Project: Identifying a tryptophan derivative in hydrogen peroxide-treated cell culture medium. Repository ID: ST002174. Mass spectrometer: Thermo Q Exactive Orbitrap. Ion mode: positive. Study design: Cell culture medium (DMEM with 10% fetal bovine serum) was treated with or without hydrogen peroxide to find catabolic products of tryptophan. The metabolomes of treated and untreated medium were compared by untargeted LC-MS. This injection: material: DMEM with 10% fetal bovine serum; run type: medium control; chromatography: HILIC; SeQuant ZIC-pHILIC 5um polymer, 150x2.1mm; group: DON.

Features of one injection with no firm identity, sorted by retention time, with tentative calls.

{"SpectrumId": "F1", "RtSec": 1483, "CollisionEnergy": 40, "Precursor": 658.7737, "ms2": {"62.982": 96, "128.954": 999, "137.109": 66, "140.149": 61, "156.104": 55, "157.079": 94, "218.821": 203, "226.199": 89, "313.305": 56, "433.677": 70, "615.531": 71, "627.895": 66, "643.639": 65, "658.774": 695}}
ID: Reads as inorganic or metal-containing ion. Confidence 0.65.

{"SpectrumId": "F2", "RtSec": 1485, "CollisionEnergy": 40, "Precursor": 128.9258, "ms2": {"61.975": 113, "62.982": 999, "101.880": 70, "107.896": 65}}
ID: Reads as inorganic or metal-containing ion. Confidence 0.65. The spectrum may be mixed.

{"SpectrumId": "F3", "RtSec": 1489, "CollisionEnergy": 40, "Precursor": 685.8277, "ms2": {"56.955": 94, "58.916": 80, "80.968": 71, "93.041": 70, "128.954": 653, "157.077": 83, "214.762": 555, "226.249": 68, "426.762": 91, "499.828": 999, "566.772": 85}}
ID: Reads as inorganic or metal-containing ion. Confidence 0.80.

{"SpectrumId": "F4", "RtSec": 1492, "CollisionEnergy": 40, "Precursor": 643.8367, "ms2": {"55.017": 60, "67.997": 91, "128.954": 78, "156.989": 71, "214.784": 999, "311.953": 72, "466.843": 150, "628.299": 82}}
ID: Reads as inorganic or metal-containing ion. Confidence 0.65.

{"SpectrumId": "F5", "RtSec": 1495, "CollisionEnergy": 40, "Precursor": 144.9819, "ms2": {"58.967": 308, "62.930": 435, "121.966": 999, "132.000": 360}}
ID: Reads as inorganic or metal-containing ion. Confidence 0.65.

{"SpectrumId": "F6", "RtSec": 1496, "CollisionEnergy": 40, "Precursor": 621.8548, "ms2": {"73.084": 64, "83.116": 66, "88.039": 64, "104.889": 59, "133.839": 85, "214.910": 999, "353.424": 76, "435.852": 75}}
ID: Reads as inorganic or metal-containing ion. Confidence 0.65.

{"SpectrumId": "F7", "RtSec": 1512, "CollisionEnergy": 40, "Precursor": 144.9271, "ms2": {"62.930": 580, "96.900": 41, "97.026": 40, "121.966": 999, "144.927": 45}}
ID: Reads as inorganic or metal-containing ion. Confidence 0.65. The spectrum may be mixed.

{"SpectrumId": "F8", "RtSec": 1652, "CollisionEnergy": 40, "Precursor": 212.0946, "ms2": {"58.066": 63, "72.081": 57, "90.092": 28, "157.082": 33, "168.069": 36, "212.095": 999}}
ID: Best ion formula, uncertain: C7H18NO4S+. Likely class: Organic sulfonic acids and derivatives. Confidence 0.62.
Ranked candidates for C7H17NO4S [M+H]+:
- 0.44 C[N+](C)(CCO)CCCS(=O)(=O)[O-]
- 0.56 not listed
Annotated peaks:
- m/z 212.095 C7H18NO4S+ precursor
- m/z 168.069 C5H14NO3S+ loss of C2H4O
- m/z 90.092 C4H12NO+
- m/z 72.081 C4H10N+
- m/z 58.066 C3H8N+

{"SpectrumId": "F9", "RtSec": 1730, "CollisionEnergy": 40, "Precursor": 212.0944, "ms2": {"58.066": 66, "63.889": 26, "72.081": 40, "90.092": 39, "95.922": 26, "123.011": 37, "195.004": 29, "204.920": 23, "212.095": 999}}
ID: [M+H]+ of C7H17NO4S; a weak lead is C[N+](C)(CCO)CCCS(=O)(=O)[O-] or something close to it. Confidence 0.51.
Ranked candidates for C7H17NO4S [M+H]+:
- 0.39 C[N+](C)(CCO)CCCS(=O)(=O)[O-]
- 0.61 not listed
Annotated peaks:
- m/z 212.095 C7H18NO4S+ precursor
- m/z 123.011 C3H7O3S+ loss of C4H11NO
- m/z 90.092 C4H12NO+
- m/z 72.081 C4H10N+
- m/z 58.066 C3H8N+

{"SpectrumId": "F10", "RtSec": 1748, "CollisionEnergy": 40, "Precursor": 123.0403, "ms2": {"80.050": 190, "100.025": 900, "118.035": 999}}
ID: Reads as magnesium adduct ion (MgC4H7N2O+). A better scan would help confirm this. Confidence 0.88.
